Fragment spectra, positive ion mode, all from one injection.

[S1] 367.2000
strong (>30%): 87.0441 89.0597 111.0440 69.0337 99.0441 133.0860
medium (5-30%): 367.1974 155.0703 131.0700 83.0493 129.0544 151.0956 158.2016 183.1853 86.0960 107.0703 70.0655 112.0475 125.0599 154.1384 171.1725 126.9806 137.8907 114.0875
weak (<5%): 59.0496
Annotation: By mass alone: 155.0703 C8H11O3+, 133.0860 C6H13O3+, 125.0599 C7H9O2+, 111.0440 C6H7O2+, 107.0703 C4H11O3+, 99.0441 C5H7O2+, 89.0597 C4H9O2+, 87.0441 C4H7O2+, 86.0960 C5H12N+, 83.0493 C5H7O+, 70.0655 C4H8N+, 69.0337 C4H5O+. Commonly read as 133.0860 (polyethylene glycol unit), 89.0597 (polyethylene glycol unit), though other structures fit. Formula: undetermined. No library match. Elutes at 2.2 min.

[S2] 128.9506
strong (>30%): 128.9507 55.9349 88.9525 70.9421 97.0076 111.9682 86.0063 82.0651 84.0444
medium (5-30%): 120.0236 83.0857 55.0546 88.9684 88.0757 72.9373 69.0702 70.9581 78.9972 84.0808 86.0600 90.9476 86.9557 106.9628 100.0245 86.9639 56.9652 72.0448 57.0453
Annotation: Reads as inorganic or metal-containing ion. (p = 0.80). Elutes at 2.2 min.

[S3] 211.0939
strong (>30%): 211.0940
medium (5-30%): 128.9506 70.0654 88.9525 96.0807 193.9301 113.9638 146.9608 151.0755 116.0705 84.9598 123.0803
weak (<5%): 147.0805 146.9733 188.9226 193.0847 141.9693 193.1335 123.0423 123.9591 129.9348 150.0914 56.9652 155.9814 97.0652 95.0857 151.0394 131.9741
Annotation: Reads as inorganic or metal-containing ion. This scan alone may not settle the call. (p = 0.78). Elutes at 2.2 min.

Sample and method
Species: Mus musculus
Mass spectrometer: Q Exactive
Health: healthy
Treatment: control (no sleep deprivation)
Extract: methanol-water (4:1)
Strain: C57BL/6N
Material: serum
Method: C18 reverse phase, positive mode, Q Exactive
Data set: ONR Primary - plasma
